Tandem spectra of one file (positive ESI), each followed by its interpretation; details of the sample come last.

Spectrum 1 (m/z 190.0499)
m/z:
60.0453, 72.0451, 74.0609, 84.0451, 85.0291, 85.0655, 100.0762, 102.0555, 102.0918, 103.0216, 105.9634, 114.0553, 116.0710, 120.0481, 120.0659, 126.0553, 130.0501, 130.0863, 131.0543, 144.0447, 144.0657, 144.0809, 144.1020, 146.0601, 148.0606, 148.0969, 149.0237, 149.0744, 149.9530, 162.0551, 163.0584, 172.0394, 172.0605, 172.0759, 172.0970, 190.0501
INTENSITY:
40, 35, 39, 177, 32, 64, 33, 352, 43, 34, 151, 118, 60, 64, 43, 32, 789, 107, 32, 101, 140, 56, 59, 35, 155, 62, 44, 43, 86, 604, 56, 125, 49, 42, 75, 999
C10H8NO3+; most likely C10H7NO3 as [M+H]+. No structure assigned. Retention 74 s.

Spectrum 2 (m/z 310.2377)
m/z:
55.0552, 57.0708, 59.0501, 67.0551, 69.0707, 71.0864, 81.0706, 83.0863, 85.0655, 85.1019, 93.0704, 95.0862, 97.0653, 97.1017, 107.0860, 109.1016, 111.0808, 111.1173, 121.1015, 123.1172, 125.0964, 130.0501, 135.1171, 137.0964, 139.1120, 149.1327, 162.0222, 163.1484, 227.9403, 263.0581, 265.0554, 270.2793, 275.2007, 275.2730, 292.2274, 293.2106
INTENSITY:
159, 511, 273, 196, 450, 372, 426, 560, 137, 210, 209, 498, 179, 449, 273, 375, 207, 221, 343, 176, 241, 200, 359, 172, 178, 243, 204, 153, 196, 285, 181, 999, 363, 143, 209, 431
The ion is C18H32NO3+. Retention 75 s.
Assigned peaks: 55.0552 C4H7+; 57.0708 C4H9+; 59.0501 C3H7O+; 67.0551 C5H7+; 69.0707 C5H9+; 71.0864 C5H11+; 81.0706 C6H9+; 83.0863 C6H11+; 85.0655 C5H9O+; 85.1019 C6H13+; 93.0704 C7H9+; 95.0862 C7H11+; 97.0653 C6H9O+; 97.1017 C7H13+; 107.0860 C8H11+; 109.1016 C8H13+; 111.0808 C7H11O+ (C11H21NO2 lost); 111.1173 C8H15+ (C10H17NO3 lost); 121.1015 C9H13+ (C9H19NO3 lost); 123.1172 C9H15+ (C9H17NO3 lost); 125.0964 C8H13O+ (C10H19NO2 lost); 135.1171 C10H15+ (C8H17NO3 lost); 137.0964 C9H13O+ (C9H19NO2 lost); 139.1120 C9H15O+ (C9H17NO2 lost); 149.1327 C11H17+ (C7H15NO3 lost); 163.1484 C12H19+ (C6H13NO3 lost); 275.2007 C18H27O2+ (H2O + NH3 lost); 292.2274 C18H30NO2+ (H2O lost)

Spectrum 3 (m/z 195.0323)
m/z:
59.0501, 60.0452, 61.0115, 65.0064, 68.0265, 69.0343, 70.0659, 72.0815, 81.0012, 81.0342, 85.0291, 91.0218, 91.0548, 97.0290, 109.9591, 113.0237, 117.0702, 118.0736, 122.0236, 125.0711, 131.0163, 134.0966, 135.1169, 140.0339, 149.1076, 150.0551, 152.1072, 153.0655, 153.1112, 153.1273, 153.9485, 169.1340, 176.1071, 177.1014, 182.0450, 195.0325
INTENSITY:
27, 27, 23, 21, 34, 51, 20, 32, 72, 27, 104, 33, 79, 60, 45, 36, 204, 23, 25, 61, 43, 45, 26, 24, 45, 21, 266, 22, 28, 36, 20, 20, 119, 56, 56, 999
Neutral losses: CH2O2 + H2O to 131.0163. By mass alone: 91.0548 C7H7+, 85.0291 C4H5O2+. Commonly read as 91.0548 (benzyl or tropylium), though other structures fit. No confident formula. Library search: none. Retention 76 s.

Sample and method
Organism or sample type: Streptomyces nojiriensis
Acquired on: Q Exactive HF
Study design: Culture extracts of Streptomyces nojiriensis JCM 3382 were profiled by LC-MS/MS and GNPS molecular networking to detect secondary metabolites such as nojirimycin, tambromycins, setomimycin and linearmycins. The three runs are replicate extracts of one strain with no comparison groups.
Genotype: wild type
Strain: JCM 3382
Material: culture extract
Genome: CP071139
Data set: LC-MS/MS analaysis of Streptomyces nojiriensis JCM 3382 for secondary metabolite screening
